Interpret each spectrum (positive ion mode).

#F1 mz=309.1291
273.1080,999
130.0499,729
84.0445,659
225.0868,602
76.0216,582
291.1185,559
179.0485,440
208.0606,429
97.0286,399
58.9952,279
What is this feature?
[M+H]+ of C11H20N2O8; a weak lead is NC(=O)CCC(NCC(=O)C(O)C(O)C(O)CO)C(=O)O or something close to it. Estimated probability 0.51. Eluted at 14.3 min. CE 53.
Peaks:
  291.1185: C11H19N2O7+ loss of H2O
  273.1080: C11H17N2O6+ loss of 2 H2O
  225.0868: C10H13N2O4+ loss of CH8O4
  208.0606: C10H10NO4+
  130.0499: C5H8NO3+
  97.0286: C5H5O2+
  84.0445: C4H6NO+
Candidates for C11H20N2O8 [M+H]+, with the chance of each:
  NC(=O)CCC(NCC(=O)C(O)C(O)C(O)CO)C(=O)O (41%)
  none of these (59%)

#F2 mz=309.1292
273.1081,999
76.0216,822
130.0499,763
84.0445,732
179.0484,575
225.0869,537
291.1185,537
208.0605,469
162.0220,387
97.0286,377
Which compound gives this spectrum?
[M+H]+ of C11H20N2O8; a weak lead is NC(=O)CCC(NCC(=O)C(O)C(O)C(O)CO)C(=O)O or something close to it. Estimated probability 0.51. Eluted at 14.3 min. CE 53.
Peaks:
  291.1185: C11H19N2O7+ loss of H2O
  273.1081: C11H17N2O6+ loss of 2 H2O
  225.0869: C10H13N2O4+ loss of CH8O4
  208.0605: C10H10NO4+
  130.0499: C5H8NO3+
  97.0286: C5H5O2+
  84.0445: C4H6NO+
Candidates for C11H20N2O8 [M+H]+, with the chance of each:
  NC(=O)CCC(NCC(=O)C(O)C(O)C(O)CO)C(=O)O (41%)
  none of these (59%)

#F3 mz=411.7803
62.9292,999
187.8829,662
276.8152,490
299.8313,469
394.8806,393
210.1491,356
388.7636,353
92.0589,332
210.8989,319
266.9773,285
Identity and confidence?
No formula scored well. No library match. Eluted at 14.3 min. CE 53.

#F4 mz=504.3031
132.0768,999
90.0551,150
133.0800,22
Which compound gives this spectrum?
Fragments with one fitting formula: 90.0551 C3H8NO2+. No formula scored well. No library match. Eluted at 14.3 min. CE 53.

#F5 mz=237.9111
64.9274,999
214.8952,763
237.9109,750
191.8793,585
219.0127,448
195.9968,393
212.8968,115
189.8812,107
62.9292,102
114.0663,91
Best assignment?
Likely inorganic or metal-containing ion. Estimated probability 0.80. Eluted at 14.3 min. CE 53.

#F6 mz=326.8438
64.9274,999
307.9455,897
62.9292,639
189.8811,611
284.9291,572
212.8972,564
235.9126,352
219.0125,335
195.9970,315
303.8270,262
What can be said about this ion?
Likely inorganic or metal-containing ion. Estimated probability 0.65. The spectrum may be mixed. Eluted at 14.3 min. CE 53.

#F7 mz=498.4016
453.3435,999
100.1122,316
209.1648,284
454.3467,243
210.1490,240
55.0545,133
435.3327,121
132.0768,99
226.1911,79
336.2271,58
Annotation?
Mass differences fit C2H7N to 453.3435. Fragments with one fitting formula: 100.1122 C6H14N+, 55.0545 C4H7+. No formula scored well. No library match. Eluted at 14.3 min. CE 53.

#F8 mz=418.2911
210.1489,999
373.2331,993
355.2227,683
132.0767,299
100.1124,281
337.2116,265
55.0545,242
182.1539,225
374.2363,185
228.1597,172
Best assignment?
Ion formula probably C20H40N3O6+. Estimated probability 0.68. Eluted at 14.3 min. CE 53.
Peaks:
  373.2331: C18H33N2O6+ loss of C2H7N
  355.2227: C18H31N2O5+ loss of C2H9NO
  337.2116: C18H29N2O4+ loss of C2H11NO2
  228.1597: C12H22NO3+
  210.1489: C12H20NO2+
  182.1539: C11H20NO+
  132.0767: C4H10N3O2+
  100.1124: C6H14N+
  55.0545: C4H7+

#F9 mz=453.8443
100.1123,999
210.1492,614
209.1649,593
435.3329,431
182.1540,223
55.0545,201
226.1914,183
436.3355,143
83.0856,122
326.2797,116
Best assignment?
Fragments with one fitting formula: 100.1123 C6H14N+, 83.0856 C6H11+, 55.0545 C4H7+. No formula scored well. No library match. The spectrum may be mixed. Eluted at 14.3 min. CE 53.

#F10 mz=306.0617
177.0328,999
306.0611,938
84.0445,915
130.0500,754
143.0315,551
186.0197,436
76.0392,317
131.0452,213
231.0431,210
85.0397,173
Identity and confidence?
Likely formula C9H17NO7S ([M+Na]+, ion C9H17NNaO7S+). Estimated probability 0.89. Eluted at 14.4 min. CE 53.
Peaks:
  306.0611: C9H17NNaO7S+ (precursor)
  186.0197: C5H9NNaO3S+
  143.0315: C4H8NaO4+
  130.0500: C5H8NO3+
  84.0445: C4H6NO+
  76.0392: C2H6NO2+
Candidates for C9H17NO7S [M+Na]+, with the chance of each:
  O=CC(NC(CS)C(=O)O)C(O)C(O)C(O)CO (12%)
  O=C(O)C1CSC(C(O)C(O)C(O)C(O)CO)N1 (11%)
  none of these (77%)

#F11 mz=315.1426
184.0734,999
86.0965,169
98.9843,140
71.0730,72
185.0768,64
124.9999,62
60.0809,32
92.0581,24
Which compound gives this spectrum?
Fragments with one fitting formula: 86.0965 C5H12N+. Tentative formulas, best first: C14H20N4NaO3+ 0.18. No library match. Eluted at 14.4 min. CE 53.

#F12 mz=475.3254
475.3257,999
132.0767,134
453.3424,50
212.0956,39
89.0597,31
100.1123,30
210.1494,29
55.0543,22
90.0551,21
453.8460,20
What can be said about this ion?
Fragments with one fitting formula: 100.1123 C6H14N+, 90.0551 C3H8NO2+, 89.0597 C4H9O2+, 55.0543 C4H7+. Often a marker: 89.0597 (polyethylene glycol unit); isomers are possible. No formula scored well. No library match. Eluted at 14.4 min. CE 53.

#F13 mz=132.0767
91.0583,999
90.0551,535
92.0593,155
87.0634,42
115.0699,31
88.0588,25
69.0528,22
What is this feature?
The ion is C4H10N3O2+. Some main peaks are unassigned, so the spectrum may be mixed. Eluted at 14.4 min. CE 53.

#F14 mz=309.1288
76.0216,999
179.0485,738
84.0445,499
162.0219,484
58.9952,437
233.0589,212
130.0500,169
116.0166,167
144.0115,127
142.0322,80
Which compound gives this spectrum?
The ion is C11H21N2O8+. This scan alone may not settle the call. Some main peaks are unassigned, so the spectrum may be mixed. The spectrum may be mixed. Eluted at 14.4 min. CE 53.

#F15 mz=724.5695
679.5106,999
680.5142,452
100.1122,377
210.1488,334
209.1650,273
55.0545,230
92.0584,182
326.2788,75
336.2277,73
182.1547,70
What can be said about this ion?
Fragments with one fitting formula: 100.1122 C6H14N+, 55.0545 C4H7+. No formula scored well. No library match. Eluted at 14.5 min. CE 53.

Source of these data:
Mass spectrometer: Thermo Q Exactive Orbitrap
Study design: Ovarian cancer cell lines OVCAR-5 and CaOV3 and their carboplatin-resistant derivatives were compared by untargeted metabolomics to find features of chemoresistance. Media-only controls, extraction blanks and pooled QCs were also run.
Method: MS/MS positive mode
Run type: pooled QC
Sample metadata: material: Cultured cells; chromatography: HILIC; SeQuant ZIC-pHILIC (150 x 4.2 mm, 5 um)
Title: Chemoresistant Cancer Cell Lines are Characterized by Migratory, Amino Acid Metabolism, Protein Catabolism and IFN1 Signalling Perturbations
